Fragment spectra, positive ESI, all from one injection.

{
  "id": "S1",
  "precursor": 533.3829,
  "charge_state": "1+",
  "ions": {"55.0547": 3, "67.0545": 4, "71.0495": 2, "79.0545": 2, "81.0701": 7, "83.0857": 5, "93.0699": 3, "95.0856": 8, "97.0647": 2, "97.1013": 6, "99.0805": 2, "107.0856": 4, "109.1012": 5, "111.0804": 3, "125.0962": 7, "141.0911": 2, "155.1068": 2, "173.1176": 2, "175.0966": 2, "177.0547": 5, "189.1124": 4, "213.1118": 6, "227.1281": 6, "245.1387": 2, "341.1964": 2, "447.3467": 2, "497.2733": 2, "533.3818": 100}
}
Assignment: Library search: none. Formula candidates: C32H53O6+ (score 0.73, explains 97%). The first would be C32H52O6 as [M+H]+. Assuming C32H53O6+: fragment formulas: 447.3467 C28H47O4+, 341.1964 C18H29O6+, 245.1387 C12H21O5+, 227.1281 C12H19O4+, 213.1118 C11H17O4+, 189.1124 C9H17O4+, 177.0547 C10H9O3+, 175.0966 C8H15O4+, 173.1176 C9H17O3+, 155.1068 C9H15O2+, 141.0911 C8H13O2+, 125.0962 C8H13O+, 111.0804 C7H11O+, 109.1012 C8H13+, 107.0856 C8H11+, 99.0805 C6H11O+, 97.1013 C7H13+, 97.0647 C6H9O+, 95.0856 C7H11+, 93.0699 C7H9+, 83.0857 C6H11+, 81.0701 C6H9+, 79.0545 C6H7+, 71.0495 C4H7O+, 67.0545 C5H7+, 55.0547 C4H7+. Eluted at 4.7 min.

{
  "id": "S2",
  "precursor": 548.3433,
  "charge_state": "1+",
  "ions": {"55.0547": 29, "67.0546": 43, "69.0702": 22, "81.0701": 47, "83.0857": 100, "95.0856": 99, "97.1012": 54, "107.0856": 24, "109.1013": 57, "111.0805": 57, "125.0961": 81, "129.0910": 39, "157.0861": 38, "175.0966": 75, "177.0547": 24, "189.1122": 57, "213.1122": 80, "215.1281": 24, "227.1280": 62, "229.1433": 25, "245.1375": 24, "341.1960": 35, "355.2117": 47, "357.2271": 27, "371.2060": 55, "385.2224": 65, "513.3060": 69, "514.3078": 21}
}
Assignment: Best ion formula, uncertain: C27H50NO10+. Eluted at 4.7 min.
Annotated peaks: 55.0547 C4H7+; 67.0546 C5H7+; 69.0702 C5H9+; 81.0701 C6H9+; 83.0857 C6H11+; 95.0856 C7H11+; 97.1012 C7H13+; 107.0856 C8H11+; 109.1013 C8H13+; 111.0805 C7H11O+; 125.0961 C8H13O+; 129.0910 C7H13O2+; 157.0861 C8H13O3+; 175.0966 C8H15O4+; 177.0547 C10H9O3+; 189.1122 C9H17O4+; 213.1122 C11H17O4+; 215.1281 C11H19O4+; 227.1280 C12H19O4+; 229.1433 C12H21O4+; 245.1375 C12H21O5+; 341.1960 C18H29O6+; 355.2117 C19H31O6+ (C8H19NO4 lost); 357.2271 C19H33O6+ (C8H17NO4 lost); 371.2060 C19H31O7+ (C8H19NO3 lost); 385.2224 C20H33O7+ (C7H17NO3 lost); 513.3060 C27H45O9+ (H2O + NH3 lost)

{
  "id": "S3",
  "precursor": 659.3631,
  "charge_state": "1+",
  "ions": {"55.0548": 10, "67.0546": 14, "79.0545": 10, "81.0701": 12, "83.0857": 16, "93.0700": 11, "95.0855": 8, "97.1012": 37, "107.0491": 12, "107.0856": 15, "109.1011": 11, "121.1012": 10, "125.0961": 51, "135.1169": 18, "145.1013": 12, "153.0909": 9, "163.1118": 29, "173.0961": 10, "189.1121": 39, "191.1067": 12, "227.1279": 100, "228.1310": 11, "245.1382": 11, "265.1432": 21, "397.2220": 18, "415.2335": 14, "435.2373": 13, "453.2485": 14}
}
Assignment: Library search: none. Formula candidates: C33H55O13+ (score 0.51, explains 96%). The first would be C33H54O13 as [M+H]+. Assuming C33H55O13+: fragment formulas: 453.2485 C24H37O8+, 435.2373 C24H35O7+, 415.2335 C21H35O8+, 397.2220 C21H33O7+, 265.1432 C15H21O4+, 245.1382 C12H21O5+, 227.1279 C12H19O4+, 191.1067 C12H15O2+, 189.1121 C9H17O4+, 173.0961 C12H13O+, 163.1118 C11H15O+, 153.0909 C9H13O2+, 145.1013 C11H13+, 135.1169 C10H15+, 125.0961 C8H13O+, 121.1012 C9H13+, 109.1011 C8H13+, 107.0856 C8H11+, 107.0491 C7H7O+, 97.1012 C7H13+, 95.0855 C7H11+, 93.0700 C7H9+, 83.0857 C6H11+, 81.0701 C6H9+, 79.0545 C6H7+, 67.0546 C5H7+, 55.0548 C4H7+. Eluted at 4.7 min.

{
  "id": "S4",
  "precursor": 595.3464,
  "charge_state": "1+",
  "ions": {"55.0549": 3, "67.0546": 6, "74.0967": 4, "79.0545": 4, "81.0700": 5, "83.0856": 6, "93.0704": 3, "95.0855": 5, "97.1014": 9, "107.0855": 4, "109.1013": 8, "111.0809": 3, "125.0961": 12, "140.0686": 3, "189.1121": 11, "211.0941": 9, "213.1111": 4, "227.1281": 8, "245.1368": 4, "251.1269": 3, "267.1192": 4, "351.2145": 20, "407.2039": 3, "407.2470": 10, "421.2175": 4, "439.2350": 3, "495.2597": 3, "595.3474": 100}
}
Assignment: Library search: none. Formula: undetermined. By mass alone: 111.0809 C7H11O+, 109.1013 C8H13+, 107.0855 C8H11+, 97.1014 C7H13+, 95.0855 C7H11+, 93.0704 C7H9+, 83.0856 C6H11+, 81.0700 C6H9+, 79.0545 C6H7+, 74.0967 C4H12N+, 67.0546 C5H7+, 55.0549 C4H7+. Eluted at 4.7 min.

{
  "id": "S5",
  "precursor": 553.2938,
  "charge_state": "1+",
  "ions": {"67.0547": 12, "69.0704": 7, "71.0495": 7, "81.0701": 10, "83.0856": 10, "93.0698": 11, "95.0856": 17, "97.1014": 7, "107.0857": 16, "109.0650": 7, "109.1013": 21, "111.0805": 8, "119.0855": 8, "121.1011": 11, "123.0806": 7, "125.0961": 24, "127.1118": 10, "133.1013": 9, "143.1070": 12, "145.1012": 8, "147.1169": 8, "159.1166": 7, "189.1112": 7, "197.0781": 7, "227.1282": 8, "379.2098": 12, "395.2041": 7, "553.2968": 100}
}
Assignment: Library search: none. Formula candidates: C28H45N2O7S+ (score 0.09, explains 100%). By mass alone: 159.1166 C12H15+, 147.1169 C11H15+, 145.1012 C11H13+, 143.1070 C8H15O2+, 133.1013 C10H13+, 121.1011 C9H13+, 119.0855 C9H11+, 109.1013 C8H13+, 109.0650 C7H9O+, 107.0857 C8H11+, 97.1014 C7H13+, 95.0856 C7H11+, 93.0698 C7H9+, 83.0856 C6H11+, 81.0701 C6H9+, 71.0495 C4H7O+, 69.0704 C5H9+, 67.0547 C5H7+. Eluted at 4.8 min.

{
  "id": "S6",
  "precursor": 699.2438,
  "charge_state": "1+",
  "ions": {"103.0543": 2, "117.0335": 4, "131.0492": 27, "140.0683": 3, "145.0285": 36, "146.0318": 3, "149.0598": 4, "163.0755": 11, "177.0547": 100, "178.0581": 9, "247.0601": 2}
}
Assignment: Best ion formula, uncertain: C39H39O12+. Confidence 0.66. Eluted at 4.8 min.
Annotated peaks: 117.0335 C8H5O+; 131.0492 C9H7O+; 145.0285 C9H5O2+; 163.0755 C10H11O2+; 177.0547 C10H9O3+

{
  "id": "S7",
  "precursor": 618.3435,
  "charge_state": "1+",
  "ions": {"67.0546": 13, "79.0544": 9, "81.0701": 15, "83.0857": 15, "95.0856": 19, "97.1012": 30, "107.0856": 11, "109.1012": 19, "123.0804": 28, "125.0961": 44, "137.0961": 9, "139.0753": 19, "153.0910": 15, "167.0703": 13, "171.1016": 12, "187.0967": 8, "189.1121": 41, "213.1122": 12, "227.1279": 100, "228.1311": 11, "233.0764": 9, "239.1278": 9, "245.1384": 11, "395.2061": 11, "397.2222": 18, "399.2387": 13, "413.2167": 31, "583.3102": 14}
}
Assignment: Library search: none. Formula: undetermined. By mass alone: 109.1012 C8H13+, 107.0856 C8H11+, 97.1012 C7H13+, 95.0856 C7H11+, 83.0857 C6H11+, 81.0701 C6H9+, 79.0544 C6H7+, 67.0546 C5H7+. Eluted at 4.8 min.

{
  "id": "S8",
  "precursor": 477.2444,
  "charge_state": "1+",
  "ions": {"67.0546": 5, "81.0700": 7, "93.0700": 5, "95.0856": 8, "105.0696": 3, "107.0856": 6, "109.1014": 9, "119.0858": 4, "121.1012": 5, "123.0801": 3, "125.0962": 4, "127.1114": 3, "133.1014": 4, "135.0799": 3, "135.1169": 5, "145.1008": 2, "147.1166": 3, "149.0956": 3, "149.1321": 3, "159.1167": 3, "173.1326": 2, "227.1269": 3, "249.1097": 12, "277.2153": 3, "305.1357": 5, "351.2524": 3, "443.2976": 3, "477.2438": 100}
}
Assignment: C24H38NaO8+; most likely C24H38O8 as [M+Na]+. No structure assigned. Another ion of the same compound would help confirm this. Confidence 0.82. Eluted at 4.8 min.
Annotated peaks: 67.0546 C5H7+; 81.0700 C6H9+; 93.0700 C7H9+; 95.0856 C7H11+; 105.0696 C8H9+; 107.0856 C8H11+; 109.1014 C8H13+; 119.0858 C9H11+; 121.1012 C9H13+; 123.0801 C8H11O+; 125.0962 C8H13O+; 127.1114 C8H15O+; 133.1014 C10H13+; 135.0799 C9H11O+; 135.1169 C10H15+; 145.1008 C11H13+; 147.1166 C11H15+; 149.0956 C10H13O+; 149.1321 C11H17+; 159.1167 C12H15+; 173.1326 C13H17+; 227.1269 C12H19O4+; 249.1097 C12H18NaO4+; 305.1357 C15H22NaO5+ (C9H16O3 lost); 477.2438 C24H38NaO8+ (precursor)

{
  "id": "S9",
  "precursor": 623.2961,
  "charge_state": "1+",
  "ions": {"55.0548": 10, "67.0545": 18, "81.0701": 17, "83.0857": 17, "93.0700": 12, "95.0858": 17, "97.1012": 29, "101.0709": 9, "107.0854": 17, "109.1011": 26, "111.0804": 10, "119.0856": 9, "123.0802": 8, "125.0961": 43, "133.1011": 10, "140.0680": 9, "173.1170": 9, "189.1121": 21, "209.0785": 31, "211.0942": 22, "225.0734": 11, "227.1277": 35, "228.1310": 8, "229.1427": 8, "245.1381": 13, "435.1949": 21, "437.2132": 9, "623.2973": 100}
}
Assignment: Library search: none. Formula: undetermined. By mass alone: 133.1011 C10H13+, 119.0856 C9H11+, 109.1011 C8H13+, 107.0854 C8H11+, 101.0709 C4H9N2O+, 97.1012 C7H13+, 95.0858 C7H11+, 93.0700 C7H9+, 83.0857 C6H11+, 81.0701 C6H9+, 67.0545 C5H7+, 55.0548 C4H7+. Eluted at 4.8 min.

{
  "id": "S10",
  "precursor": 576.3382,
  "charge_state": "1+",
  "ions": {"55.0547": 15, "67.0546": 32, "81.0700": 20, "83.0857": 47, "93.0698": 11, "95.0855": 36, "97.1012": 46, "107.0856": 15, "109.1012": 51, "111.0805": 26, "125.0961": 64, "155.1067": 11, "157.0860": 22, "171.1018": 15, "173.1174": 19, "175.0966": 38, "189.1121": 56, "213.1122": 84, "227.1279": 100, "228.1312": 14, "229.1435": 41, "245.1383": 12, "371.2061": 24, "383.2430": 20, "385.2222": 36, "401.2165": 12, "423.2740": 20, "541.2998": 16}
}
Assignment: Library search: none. Formula candidates: C28H50NO11+ (score 0.47, explains 100%). Precursor loses H2O + NH3 to 541.2998. By mass alone: 109.1012 C8H13+, 107.0856 C8H11+, 97.1012 C7H13+, 95.0855 C7H11+, 93.0698 C7H9+, 83.0857 C6H11+, 81.0700 C6H9+, 67.0546 C5H7+, 55.0547 C4H7+. Eluted at 4.8 min.

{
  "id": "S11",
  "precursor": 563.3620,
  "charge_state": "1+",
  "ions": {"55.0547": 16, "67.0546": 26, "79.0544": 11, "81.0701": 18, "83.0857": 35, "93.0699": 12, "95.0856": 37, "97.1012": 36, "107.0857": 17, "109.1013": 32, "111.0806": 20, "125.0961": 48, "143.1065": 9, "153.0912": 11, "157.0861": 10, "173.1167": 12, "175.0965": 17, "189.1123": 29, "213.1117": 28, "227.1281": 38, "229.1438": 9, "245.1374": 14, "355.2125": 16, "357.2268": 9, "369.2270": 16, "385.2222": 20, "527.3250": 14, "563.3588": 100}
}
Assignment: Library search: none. Formula: undetermined. By mass alone: 157.0861 C8H13O3+, 111.0806 C7H11O+, 109.1013 C8H13+, 107.0857 C8H11+, 97.1012 C7H13+, 95.0856 C7H11+, 93.0699 C7H9+, 83.0857 C6H11+, 81.0701 C6H9+, 79.0544 C6H7+, 67.0546 C5H7+, 55.0547 C4H7+. Eluted at 4.8 min.

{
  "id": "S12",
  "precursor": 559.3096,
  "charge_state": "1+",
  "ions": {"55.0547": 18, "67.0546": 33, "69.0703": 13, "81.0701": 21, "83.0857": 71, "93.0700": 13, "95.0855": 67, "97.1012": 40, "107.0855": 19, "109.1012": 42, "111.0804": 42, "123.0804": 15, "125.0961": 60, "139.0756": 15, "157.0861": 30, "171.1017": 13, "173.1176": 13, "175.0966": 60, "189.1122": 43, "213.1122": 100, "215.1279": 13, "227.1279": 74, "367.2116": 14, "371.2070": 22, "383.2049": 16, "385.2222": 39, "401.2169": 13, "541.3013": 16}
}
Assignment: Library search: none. Formula candidates: C28H47O11+ (score 0.65, explains 100%). The first would be C28H46O11 as [M+H]+. Assuming C28H47O11+: assigned ions: 541.3013 C28H45O10+, 401.2169 C20H33O8+, 385.2222 C20H33O7+, 383.2049 C20H31O7+, 371.2070 C19H31O7+, 367.2116 C20H31O6+, 227.1279 C12H19O4+, 215.1279 C11H19O4+, 213.1122 C11H17O4+, 189.1122 C9H17O4+, 175.0966 C8H15O4+, 173.1176 C9H17O3+, 171.1017 C9H15O3+, 157.0861 C8H13O3+, 139.0756 C8H11O2+, 125.0961 C8H13O+, 123.0804 C8H11O+, 111.0804 C7H11O+, 109.1012 C8H13+, 107.0855 C8H11+, 97.1012 C7H13+, 95.0855 C7H11+, 93.0700 C7H9+, 83.0857 C6H11+, 81.0701 C6H9+, 69.0703 C5H9+, 67.0546 C5H7+, 55.0547 C4H7+. Precursor loses H2O to 541.3013. Eluted at 4.8 min.

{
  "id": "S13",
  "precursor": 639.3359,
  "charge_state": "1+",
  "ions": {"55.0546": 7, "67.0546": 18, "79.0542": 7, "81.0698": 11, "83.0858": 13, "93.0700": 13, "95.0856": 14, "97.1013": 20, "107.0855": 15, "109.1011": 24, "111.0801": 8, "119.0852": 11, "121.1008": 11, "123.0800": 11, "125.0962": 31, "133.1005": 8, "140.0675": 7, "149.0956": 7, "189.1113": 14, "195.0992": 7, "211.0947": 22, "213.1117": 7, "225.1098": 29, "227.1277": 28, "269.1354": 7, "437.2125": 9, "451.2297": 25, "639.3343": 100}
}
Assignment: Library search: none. Formula candidates: C31H52NaO12+ (score 0.12, explains 100%). By mass alone: 133.1005 C10H13+, 121.1008 C9H13+, 119.0852 C9H11+, 109.1011 C8H13+, 107.0855 C8H11+, 97.1013 C7H13+, 95.0856 C7H11+, 93.0700 C7H9+, 83.0858 C6H11+, 81.0698 C6H9+, 79.0542 C6H7+, 67.0546 C5H7+, 55.0546 C4H7+. Eluted at 4.8 min.

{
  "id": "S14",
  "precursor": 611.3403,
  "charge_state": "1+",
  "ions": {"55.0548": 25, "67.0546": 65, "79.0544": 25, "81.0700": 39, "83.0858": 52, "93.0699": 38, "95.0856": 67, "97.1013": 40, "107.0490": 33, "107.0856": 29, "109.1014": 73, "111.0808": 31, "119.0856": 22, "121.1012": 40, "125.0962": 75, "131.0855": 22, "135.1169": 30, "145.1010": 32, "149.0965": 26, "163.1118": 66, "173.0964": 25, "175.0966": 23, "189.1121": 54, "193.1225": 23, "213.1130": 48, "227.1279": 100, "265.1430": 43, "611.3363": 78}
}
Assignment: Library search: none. Formula: undetermined. By mass alone: 149.0965 C10H13O+, 145.1010 C11H13+, 135.1169 C10H15+, 131.0855 C10H11+, 125.0962 C8H13O+, 121.1012 C9H13+, 119.0856 C9H11+, 111.0808 C7H11O+, 109.1014 C8H13+, 107.0856 C8H11+, 97.1013 C7H13+, 95.0856 C7H11+, 93.0699 C7H9+, 83.0858 C6H11+, 81.0700 C6H9+, 79.0544 C6H7+, 67.0546 C5H7+, 55.0548 C4H7+. Eluted at 4.8 min.

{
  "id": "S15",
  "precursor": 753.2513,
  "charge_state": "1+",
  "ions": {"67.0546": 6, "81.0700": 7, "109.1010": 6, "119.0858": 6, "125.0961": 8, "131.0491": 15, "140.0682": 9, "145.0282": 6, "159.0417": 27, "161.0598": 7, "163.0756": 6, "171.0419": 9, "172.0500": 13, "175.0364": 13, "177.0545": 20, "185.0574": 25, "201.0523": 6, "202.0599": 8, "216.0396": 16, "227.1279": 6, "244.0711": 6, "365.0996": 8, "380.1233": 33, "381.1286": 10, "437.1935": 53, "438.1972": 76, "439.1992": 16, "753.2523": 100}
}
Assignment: [M+Na]+ of C40H42O13; a weak lead is Erythro-carolignan E, COc1cc(C=CC(=O)OCCCc2ccc(OC(COC(=O)C=Cc3ccc(O)c(OC)c3)C(O)c3ccc(O)c(OC)c3)c(OC)c2)ccc1O or something close to it. Confidence 0.52. Eluted at 4.8 min.
Annotated peaks: 67.0546 C5H7+; 81.0700 C6H9+; 109.1010 C8H13+; 119.0858 C9H11+; 125.0961 C8H13O+; 131.0491 C9H7O+; 145.0282 C9H5O2+; 159.0417 C8H8NaO2+; 161.0598 C10H9O2+; 163.0756 C10H11O2+; 171.0419 C9H8NaO2+; 172.0500 C9H9NaO2+•; 175.0364 C8H8NaO3+; 177.0545 C10H9O3+; 185.0574 C10H10NaO2+; 201.0523 C10H10NaO3+; 202.0599 C10H11NaO3+•; 216.0396 C10H9NaO4+•; 227.1279 C12H19O4+; 365.0996 C19H18NaO6+; 753.2523 C40H42NaO13+ (precursor)
Chance of each structure for C40H42O13 [M+Na]+: Erythro-carolignan E, COc1cc(C=CC(=O)OCCCc2ccc(OC(COC(=O)C=Cc3ccc(O)c(OC)c3)C(O)c3ccc(O)c(OC)c3)c(OC)c2)ccc1O 32%; COc1ccc(C(O)C(COC(=O)C=Cc2ccc(O)c(OC)c2)Oc2ccc(CCCOC(=O)C=Cc3ccc(O)c(OC)c3)cc2OC)cc1O 4%; something else 64%

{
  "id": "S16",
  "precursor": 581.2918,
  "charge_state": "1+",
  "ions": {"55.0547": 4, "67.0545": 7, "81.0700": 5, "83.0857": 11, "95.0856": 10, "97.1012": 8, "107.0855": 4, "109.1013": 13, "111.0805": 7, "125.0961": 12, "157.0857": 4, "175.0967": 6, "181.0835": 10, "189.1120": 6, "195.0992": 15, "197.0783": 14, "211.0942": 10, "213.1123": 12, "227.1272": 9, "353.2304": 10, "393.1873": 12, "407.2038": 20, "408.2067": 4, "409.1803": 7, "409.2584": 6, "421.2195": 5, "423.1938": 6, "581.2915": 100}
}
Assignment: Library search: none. Formula: undetermined. By mass alone: 109.1013 C8H13+, 107.0855 C8H11+, 97.1012 C7H13+, 95.0856 C7H11+, 83.0857 C6H11+, 81.0700 C6H9+, 67.0545 C5H7+, 55.0547 C4H7+. Eluted at 4.8 min.

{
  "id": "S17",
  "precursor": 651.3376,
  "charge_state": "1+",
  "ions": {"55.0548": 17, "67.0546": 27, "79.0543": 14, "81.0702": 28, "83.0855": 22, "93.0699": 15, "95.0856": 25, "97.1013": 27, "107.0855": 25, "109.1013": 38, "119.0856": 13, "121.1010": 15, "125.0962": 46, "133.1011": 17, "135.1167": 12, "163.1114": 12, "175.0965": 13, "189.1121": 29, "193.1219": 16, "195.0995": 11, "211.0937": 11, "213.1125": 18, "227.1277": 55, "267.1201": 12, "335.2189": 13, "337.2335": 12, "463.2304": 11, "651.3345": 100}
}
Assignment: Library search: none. Formula candidates: C34H51O12+ (score 0.58, explains 96%). The first would be C34H50O12 as [M+H]+. Assuming C34H51O12+: fragment formulas: 463.2304 C25H35O8+, 227.1277 C12H19O4+, 213.1125 C11H17O4+, 193.1219 C12H17O2+, 189.1121 C9H17O4+, 175.0965 C8H15O4+, 163.1114 C11H15O+, 135.1167 C10H15+, 133.1011 C10H13+, 125.0962 C8H13O+, 121.1010 C9H13+, 119.0856 C9H11+, 109.1013 C8H13+, 107.0855 C8H11+, 97.1013 C7H13+, 95.0856 C7H11+, 93.0699 C7H9+, 83.0855 C6H11+, 81.0702 C6H9+, 79.0543 C6H7+, 67.0546 C5H7+, 55.0548 C4H7+. Eluted at 4.9 min.

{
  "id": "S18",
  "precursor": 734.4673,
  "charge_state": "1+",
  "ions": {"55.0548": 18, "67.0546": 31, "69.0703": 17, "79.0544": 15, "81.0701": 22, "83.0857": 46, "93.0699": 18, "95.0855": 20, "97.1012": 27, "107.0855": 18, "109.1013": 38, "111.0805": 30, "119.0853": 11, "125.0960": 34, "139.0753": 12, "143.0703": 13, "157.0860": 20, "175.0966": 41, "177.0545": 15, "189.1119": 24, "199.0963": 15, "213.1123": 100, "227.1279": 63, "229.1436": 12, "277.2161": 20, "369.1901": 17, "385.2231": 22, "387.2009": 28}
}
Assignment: Best ion formula, uncertain: C37H68NO13+. Confidence 0.83. Eluted at 4.9 min.
Annotated peaks: 55.0548 C4H7+; 67.0546 C5H7+; 69.0703 C5H9+; 79.0544 C6H7+; 81.0701 C6H9+; 83.0857 C6H11+; 93.0699 C7H9+; 95.0855 C7H11+; 97.1012 C7H13+; 107.0855 C8H11+; 109.1013 C8H13+; 111.0805 C7H11O+; 119.0853 C9H11+; 125.0960 C8H13O+; 139.0753 C8H11O2+; 143.0703 C7H11O3+; 157.0860 C8H13O3+; 175.0966 C8H15O4+; 177.0545 C10H9O3+; 189.1119 C9H17O4+; 199.0963 C10H15O4+; 213.1123 C11H17O4+; 227.1279 C12H19O4+; 229.1436 C12H21O4+; 277.2161 C18H29O2+; 369.1901 C19H29O7+; 385.2231 C20H33O7+; 387.2009 C19H31O8+
Chance of each structure for C37H64O13 [M+NH4]+: CCCCCCCCC1OOC(CCCCCCCC(=O)OCC(COC(=O)CCCCCCC(=O)O)OC(=O)CCCCCCC(=O)O)O1 14%; something else 86%

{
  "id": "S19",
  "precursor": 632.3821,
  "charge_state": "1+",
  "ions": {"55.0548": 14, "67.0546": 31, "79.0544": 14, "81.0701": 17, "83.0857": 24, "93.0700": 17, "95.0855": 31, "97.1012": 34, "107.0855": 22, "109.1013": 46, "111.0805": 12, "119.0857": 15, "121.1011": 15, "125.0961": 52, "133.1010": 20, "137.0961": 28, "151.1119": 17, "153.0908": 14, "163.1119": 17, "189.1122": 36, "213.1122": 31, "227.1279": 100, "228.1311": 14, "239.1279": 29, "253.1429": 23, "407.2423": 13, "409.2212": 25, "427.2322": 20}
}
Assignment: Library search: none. Formula candidates: C35H54NO9+ (score 0.10, explains 100%). By mass alone: 151.1119 C10H15O+, 133.1010 C10H13+, 121.1011 C9H13+, 119.0857 C9H11+, 109.1013 C8H13+, 107.0855 C8H11+, 97.1012 C7H13+, 95.0855 C7H11+, 93.0700 C7H9+, 83.0857 C6H11+, 81.0701 C6H9+, 79.0544 C6H7+, 67.0546 C5H7+, 55.0548 C4H7+. Eluted at 4.9 min.

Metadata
Sample origin: Mus musculus
MS platform: Q Exactive
Study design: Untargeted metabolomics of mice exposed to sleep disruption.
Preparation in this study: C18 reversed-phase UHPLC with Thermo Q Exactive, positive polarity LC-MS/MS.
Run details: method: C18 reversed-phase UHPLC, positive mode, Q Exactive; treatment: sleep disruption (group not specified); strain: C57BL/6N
Dataset: ONR MouseStudy
Repository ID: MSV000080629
